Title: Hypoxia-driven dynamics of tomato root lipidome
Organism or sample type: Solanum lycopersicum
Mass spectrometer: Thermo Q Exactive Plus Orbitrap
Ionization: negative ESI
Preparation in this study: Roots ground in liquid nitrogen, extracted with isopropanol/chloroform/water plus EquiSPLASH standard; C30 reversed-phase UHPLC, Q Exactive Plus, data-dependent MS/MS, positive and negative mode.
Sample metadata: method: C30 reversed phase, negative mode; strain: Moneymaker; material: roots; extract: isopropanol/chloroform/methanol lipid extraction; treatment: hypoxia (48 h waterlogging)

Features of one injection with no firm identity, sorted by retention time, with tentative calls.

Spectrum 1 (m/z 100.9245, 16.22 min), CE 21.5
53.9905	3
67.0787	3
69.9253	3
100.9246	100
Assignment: Reads as inorganic or metal-containing ion. A better scan would help confirm this. Estimated probability 0.78. The spectrum may be mixed.

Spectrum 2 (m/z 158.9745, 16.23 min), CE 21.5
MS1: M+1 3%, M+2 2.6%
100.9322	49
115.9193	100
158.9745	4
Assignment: Reads as inorganic or metal-containing ion. Estimated probability 0.80.

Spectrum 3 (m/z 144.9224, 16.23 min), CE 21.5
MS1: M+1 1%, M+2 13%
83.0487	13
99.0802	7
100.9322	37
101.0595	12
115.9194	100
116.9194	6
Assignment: Reads as inorganic or metal-containing ion. Estimated probability 0.80.

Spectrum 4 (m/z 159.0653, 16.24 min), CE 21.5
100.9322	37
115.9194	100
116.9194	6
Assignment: Reads as inorganic or metal-containing ion. Estimated probability 0.80. The spectrum may be mixed.

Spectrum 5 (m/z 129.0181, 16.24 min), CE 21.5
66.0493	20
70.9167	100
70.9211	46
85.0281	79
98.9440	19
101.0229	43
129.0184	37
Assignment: Reads as inorganic or metal-containing ion. A better scan would help confirm this. Estimated probability 0.78. The spectrum may be mixed.

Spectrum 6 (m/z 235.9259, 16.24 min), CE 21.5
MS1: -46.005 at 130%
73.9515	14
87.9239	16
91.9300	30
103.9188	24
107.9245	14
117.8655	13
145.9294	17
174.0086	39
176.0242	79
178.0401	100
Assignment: Reads as inorganic or metal-containing ion. Estimated probability 0.80.

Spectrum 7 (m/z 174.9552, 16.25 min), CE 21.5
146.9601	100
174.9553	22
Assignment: Reads as inorganic or metal-containing ion. A better scan would help confirm this. Estimated probability 0.78.

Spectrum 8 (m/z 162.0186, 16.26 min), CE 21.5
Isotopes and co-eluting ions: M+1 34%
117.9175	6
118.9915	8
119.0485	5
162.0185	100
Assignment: Reads as inorganic or metal-containing ion. A better scan would help confirm this. Estimated probability 0.78.

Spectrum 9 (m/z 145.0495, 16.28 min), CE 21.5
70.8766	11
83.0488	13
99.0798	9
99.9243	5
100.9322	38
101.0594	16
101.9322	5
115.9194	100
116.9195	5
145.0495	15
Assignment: Reads as inorganic or metal-containing ion. Estimated probability 0.80. The spectrum may be mixed.

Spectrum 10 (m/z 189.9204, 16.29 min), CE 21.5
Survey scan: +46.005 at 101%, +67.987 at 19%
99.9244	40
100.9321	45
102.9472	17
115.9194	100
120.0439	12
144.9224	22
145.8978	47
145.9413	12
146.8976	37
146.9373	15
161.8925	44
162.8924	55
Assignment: Reads as inorganic or metal-containing ion. Estimated probability 0.80.

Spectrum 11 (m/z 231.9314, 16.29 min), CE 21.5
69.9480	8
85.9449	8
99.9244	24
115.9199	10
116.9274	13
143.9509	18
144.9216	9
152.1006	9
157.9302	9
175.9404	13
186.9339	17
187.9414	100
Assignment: Reads as inorganic or metal-containing ion. Estimated probability 0.80.

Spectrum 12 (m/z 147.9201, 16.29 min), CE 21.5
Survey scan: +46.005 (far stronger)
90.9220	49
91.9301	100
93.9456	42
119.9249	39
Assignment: Reads as inorganic or metal-containing ion. Estimated probability 0.80.

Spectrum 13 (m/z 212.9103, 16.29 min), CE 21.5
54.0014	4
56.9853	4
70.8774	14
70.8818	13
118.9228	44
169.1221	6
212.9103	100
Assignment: Reads as inorganic or metal-containing ion. A better scan would help confirm this. Estimated probability 0.78.

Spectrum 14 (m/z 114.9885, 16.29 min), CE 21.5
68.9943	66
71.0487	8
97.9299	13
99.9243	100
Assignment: Reads as inorganic or metal-containing ion. A better scan would help confirm this. Estimated probability 0.78. The spectrum may be mixed.

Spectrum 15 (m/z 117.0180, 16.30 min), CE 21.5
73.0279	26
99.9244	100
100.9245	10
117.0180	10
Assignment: Reads as inorganic or metal-containing ion. Estimated probability 0.80. The spectrum may be mixed.

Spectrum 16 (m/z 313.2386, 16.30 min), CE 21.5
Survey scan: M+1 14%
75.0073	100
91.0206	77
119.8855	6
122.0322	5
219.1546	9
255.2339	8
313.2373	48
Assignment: C18H33O4-; most likely C18H34O4 as [M-H]-. No structure assigned.

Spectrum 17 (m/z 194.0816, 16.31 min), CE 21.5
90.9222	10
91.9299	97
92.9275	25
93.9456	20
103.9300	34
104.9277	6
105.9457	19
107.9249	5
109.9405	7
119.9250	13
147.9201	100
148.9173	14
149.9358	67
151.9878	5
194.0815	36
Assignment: Reads as inorganic or metal-containing ion. Estimated probability 0.80. The spectrum may be mixed.

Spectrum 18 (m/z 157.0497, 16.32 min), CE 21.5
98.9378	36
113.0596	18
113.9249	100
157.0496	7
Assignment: Reads as inorganic or metal-containing ion. Estimated probability 0.80. The spectrum may be mixed.

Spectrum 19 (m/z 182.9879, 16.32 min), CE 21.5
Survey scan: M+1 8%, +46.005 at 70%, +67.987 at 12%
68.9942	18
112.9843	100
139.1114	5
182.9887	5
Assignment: Reads as inorganic or metal-containing ion. A better scan would help confirm this. Estimated probability 0.78.

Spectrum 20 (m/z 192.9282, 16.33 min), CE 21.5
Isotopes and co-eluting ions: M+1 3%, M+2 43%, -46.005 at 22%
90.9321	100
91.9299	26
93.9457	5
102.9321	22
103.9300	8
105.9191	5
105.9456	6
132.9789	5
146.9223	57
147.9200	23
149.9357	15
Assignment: Reads as inorganic or metal-containing ion. Estimated probability 0.80.

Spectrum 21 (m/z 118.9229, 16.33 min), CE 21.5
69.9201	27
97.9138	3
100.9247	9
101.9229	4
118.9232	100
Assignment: Reads as inorganic or metal-containing ion. Estimated probability 0.65. The spectrum may be mixed.

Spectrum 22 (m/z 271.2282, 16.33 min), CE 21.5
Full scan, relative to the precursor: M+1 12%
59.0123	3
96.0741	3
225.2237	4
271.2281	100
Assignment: Tentative composition C16H31O3-.

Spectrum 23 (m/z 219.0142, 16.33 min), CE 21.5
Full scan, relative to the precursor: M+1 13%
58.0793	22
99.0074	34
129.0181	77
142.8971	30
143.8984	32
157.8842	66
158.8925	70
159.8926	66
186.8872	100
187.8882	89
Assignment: Reads as inorganic or metal-containing ion. Estimated probability 0.80.

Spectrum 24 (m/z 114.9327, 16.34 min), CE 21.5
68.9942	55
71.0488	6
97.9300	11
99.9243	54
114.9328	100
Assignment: Reads as inorganic or metal-containing ion. A better scan would help confirm this. Estimated probability 0.78. The spectrum may be mixed.

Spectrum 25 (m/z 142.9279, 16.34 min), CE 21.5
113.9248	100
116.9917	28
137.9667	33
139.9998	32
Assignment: Reads as inorganic or metal-containing ion. A better scan would help confirm this. Estimated probability 0.78. The spectrum may be mixed.
